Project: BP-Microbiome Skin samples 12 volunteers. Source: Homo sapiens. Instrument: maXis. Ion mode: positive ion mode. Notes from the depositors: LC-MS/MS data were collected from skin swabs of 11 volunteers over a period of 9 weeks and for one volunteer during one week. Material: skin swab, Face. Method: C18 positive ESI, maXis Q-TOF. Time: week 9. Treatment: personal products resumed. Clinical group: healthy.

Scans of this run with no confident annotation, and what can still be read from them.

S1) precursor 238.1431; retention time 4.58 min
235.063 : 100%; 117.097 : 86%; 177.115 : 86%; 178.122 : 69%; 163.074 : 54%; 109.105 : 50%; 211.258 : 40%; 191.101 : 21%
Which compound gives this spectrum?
Ion formula probably C13H20NO3+. This spectrum alone may not be enough to confirm it. Much of the strong signal is not assigned to this ion.

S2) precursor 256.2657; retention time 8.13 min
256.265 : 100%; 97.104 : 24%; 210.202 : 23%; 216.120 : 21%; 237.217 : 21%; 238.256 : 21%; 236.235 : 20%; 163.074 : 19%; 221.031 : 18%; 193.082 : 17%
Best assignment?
Ion formula probably C16H34NO+. This scan alone may not settle the call. Much of the strong signal is not assigned to this ion.

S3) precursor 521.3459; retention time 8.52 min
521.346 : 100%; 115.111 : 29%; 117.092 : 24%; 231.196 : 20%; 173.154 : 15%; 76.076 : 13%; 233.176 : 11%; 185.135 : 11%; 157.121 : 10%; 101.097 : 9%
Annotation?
By mass alone: 117.092 C6H13O2+, 101.097 C6H13O+, 76.076 C3H10NO+.
